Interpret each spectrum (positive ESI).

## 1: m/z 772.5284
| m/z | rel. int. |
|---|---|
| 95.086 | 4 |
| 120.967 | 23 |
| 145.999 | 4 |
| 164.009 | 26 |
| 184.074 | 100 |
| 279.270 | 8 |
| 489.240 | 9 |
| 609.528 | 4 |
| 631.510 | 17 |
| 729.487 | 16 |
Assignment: Precursor loses C2H8NO4P to 631.510. Assigned ions: 729.487 C41H71NaO7P+, 489.240 C25H39NaO6P+, 164.009 C2H8NNaO4P+. Best ion formula, uncertain: C43H76NNaO7P+. Likely class: Glycerophospholipids. Retention 1227 s.

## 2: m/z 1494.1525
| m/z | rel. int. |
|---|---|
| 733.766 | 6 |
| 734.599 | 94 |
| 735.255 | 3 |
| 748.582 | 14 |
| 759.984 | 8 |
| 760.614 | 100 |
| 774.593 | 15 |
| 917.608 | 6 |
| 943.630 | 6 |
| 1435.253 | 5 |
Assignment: Best ion formula, uncertain: C80H164N2NaO16P2+. Another ion of the same compound would help confirm this. Much of the strong signal is not assigned to this ion. Retention 1228 s.

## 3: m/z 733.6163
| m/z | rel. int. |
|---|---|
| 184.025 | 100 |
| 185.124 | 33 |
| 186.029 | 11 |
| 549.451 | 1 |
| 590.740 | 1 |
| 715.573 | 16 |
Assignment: Best ion formula, uncertain: C41H84N2O6P+. What was isolated is the M+2 isotope of that ion. Retention 1235 s.

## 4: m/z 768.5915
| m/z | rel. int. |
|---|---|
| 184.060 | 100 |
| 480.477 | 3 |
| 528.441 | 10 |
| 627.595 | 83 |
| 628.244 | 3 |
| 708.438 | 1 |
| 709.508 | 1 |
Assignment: Best ion formula, uncertain: C42H84NNaO7P+. A better scan would help confirm this. Retention 1242 s.

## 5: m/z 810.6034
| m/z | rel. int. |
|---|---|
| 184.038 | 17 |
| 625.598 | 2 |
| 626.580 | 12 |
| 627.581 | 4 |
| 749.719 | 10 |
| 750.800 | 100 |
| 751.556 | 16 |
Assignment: Composition C46H85NO8P+; not identified further. A better scan would help confirm this. Much of the strong signal is not assigned to this ion. Retention 1249 s.

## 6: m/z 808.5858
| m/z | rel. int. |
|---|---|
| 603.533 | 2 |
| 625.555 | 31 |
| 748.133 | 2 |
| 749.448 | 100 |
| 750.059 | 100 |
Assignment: Best ion formula, uncertain: C44H84NNaO8P+. Much of the strong signal is not assigned to this ion. Retention 1254 s.

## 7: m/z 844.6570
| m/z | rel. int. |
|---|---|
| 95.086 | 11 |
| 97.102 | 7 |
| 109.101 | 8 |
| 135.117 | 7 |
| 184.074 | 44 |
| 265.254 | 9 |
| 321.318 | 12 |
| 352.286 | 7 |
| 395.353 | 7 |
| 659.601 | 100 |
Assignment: By mass alone: 109.101 C8H13+, 97.102 C7H13+, 95.086 C7H11+. Retention 1256 s.

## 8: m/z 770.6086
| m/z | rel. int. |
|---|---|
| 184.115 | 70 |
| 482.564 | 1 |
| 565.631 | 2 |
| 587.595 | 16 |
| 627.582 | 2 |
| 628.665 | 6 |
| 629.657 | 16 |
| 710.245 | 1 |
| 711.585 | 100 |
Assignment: Best ion formula, uncertain: C44H85NO7P+. Much of the strong signal is not assigned to this ion. Retention 1257 s.

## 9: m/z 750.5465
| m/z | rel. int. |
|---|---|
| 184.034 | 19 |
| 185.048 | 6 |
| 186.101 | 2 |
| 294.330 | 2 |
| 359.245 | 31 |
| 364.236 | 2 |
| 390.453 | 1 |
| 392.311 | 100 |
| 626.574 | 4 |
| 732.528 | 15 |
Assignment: Probably PE 38:4, C43H78NO8P, as [M+H-H2O]+. A better scan would help confirm this. Retention 1259 s.

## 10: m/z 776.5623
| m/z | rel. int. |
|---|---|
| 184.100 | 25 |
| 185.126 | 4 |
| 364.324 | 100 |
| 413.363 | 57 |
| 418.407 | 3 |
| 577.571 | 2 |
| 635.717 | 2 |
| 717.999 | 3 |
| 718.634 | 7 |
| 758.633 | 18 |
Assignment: Fragment formulas: 413.363 C25H49O4+, 364.324 C23H42NO2+. Tentatively the lipid PE 40:5 (C45H80NO8P, [M+H-H2O]+). Retention 1260 s.

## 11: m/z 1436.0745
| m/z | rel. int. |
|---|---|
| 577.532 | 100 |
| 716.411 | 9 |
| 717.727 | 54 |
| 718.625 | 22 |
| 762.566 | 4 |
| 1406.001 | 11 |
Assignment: Best ion formula, uncertain: C78H153N2O16P2+. Another ion of the same compound would help confirm this. Much of the strong signal is not assigned to this ion. Retention 1263 s.

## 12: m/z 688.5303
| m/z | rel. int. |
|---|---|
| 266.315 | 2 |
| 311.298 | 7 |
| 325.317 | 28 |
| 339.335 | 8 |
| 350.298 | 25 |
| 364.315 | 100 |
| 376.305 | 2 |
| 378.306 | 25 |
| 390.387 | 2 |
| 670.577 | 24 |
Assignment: Ion C38H75NO7P+, likely [M+H]+ of C38H74NO7P; structure open. Likely class: Glycerophospholipids. A better scan would help confirm this. Retention 1270 s.

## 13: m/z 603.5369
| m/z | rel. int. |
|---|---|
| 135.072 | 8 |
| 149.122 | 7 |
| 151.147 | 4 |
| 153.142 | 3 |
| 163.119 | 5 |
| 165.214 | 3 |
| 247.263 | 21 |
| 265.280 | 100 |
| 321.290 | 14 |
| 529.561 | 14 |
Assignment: Best ion formula, uncertain: C39H71O4+. Much of the strong signal is not assigned to this ion. Retention 1276 s.

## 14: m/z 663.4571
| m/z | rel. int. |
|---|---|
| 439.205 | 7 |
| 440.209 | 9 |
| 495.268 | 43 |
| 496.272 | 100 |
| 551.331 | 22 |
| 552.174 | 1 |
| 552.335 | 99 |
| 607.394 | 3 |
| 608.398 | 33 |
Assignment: Fragments: 551.331 C34H48O4P+, 495.268 C30H40O4P+, 439.205 C26H32O4P+. Likely Tris(2,4-di-tert-butylphenyl)phosphate, CC(C)(C)c1ccc(OP(=O)(Oc2ccc(C(C)(C)C)cc2C(C)(C)C)Oc2ccc(C(C)(C)C)cc2C(C)(C)C)c(C(C)(C)C)c1 (C42H63O4P, [M+H]+). Retention 1279 s.

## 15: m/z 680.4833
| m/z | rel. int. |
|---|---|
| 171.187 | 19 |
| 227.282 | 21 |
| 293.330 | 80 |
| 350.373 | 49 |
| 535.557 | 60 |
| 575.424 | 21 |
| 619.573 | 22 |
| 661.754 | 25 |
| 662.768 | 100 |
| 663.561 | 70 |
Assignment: Best ion formula, uncertain: C42H67NO4P+. Another ion of the same compound would help confirm this. Much of the strong signal is not assigned to this ion. Retention 1281 s.

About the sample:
Sample origin: Homo sapiens
Acquired on: LTQ Orbitrap Velos
Sample: material: cells; strain: HEK293T; time: 48 h
Study: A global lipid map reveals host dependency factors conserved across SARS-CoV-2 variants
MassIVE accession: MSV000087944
